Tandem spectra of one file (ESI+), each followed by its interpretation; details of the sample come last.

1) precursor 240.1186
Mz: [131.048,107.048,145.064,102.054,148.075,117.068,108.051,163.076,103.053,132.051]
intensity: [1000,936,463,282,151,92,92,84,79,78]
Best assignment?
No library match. Ranked ion formulas (unconfirmed): C12H18NO4+ (83% of fragment height). Small ions: 102.054 C4H8NO2+. tR 2.6 min.

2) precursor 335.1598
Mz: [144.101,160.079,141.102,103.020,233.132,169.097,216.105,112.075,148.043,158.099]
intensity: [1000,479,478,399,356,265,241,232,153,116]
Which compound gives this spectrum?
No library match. Ranked ion formulas (unconfirmed): C14H27N2O5S+ (100% of fragment height). tR 2.6 min.

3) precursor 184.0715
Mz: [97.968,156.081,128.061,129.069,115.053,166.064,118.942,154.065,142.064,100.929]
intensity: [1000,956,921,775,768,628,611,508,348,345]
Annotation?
Best ion formula, uncertain: C12H10NO+. tR 3.2 min.

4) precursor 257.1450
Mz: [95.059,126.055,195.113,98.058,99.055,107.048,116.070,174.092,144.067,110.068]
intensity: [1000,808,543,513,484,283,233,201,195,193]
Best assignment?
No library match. Ranked ion formulas (unconfirmed): C12H21N2O4+ (77% of fragment height). Small ions: 116.070 C5H10NO2+. tR 2.0 min.

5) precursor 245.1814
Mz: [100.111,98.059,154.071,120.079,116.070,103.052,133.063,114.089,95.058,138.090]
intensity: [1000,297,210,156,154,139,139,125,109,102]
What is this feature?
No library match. Ranked ion formulas (unconfirmed): C12H25N2O3+ (70% of fragment height). tR 1.9 min.

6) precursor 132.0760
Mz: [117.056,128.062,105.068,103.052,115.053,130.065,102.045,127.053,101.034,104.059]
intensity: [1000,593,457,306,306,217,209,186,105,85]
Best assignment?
Best ion formula, uncertain: C4H10N3O2+. Some main peaks are unassigned, so the spectrum may be mixed. tR 1.7 min.

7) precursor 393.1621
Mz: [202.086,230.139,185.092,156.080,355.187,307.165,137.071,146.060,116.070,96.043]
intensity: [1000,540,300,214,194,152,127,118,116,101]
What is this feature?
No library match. Ranked ion formulas (unconfirmed): C19H25N2O7+ (87% of fragment height). Losses from the precursor: C3H2O3 to 307.165. Small ions: 116.070 C5H10NO2+. tR 2.4 min.

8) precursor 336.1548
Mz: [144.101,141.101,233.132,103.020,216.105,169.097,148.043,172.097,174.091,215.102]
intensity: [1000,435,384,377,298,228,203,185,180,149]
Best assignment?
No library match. Ranked ion formulas (unconfirmed): C13H26N3O5S+ (100% of fragment height). tR 2.4 min.

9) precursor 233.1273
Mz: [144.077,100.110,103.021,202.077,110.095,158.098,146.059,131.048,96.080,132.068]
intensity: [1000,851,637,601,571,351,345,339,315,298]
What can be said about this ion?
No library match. No formula scored well. Small ions: 100.110 C6H14N+. tR 3.6 min.

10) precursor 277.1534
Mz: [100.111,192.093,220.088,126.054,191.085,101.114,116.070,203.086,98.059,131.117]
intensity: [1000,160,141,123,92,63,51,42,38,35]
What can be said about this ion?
Likely calcium adduct ion: CaC11H27NO4+. (p = 0.54). tR 2.0 min.

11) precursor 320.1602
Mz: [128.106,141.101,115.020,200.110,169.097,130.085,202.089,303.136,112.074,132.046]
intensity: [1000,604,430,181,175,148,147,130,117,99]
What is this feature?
Peaks explained: 141.101 C7H13N2O+, 128.106 C7H14NO+. Best ion formula, uncertain: C13H26N3O4S+. (p = 0.59). tR 2.2 min.

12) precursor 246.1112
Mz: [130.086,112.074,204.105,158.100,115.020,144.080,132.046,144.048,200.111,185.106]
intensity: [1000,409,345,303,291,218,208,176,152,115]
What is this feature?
Ion formula C14H16NO3+; adduct and structure open. This scan alone may not settle the call. (p = 0.92). tR 3.6 min.

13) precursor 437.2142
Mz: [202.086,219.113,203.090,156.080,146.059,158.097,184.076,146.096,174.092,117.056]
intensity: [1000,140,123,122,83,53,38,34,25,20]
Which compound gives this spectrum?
Best ion formula, uncertain: C24H29N4O4+. (p = 0.51). tR 2.6 min.

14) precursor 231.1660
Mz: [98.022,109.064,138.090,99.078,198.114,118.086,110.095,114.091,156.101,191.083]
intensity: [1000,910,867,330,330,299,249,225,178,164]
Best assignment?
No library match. No formula scored well. tR 2.0 min.

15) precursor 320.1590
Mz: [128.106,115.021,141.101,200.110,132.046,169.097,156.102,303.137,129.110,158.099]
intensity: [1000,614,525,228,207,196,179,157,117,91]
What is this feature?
Best ion formula, uncertain: C13H26N3O4S+. (p = 0.59). tR 2.6 min.

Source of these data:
Species: Photorhabdus or Xenorhabdus
Acquired on: impact
Preparation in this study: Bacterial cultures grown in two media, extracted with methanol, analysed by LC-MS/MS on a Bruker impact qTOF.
Extract: methanol
Method: Bruker impact qTOF LC-MS/MS
Material: bacterial culture extract
Project: PhotoXeno Thai screen
MassIVE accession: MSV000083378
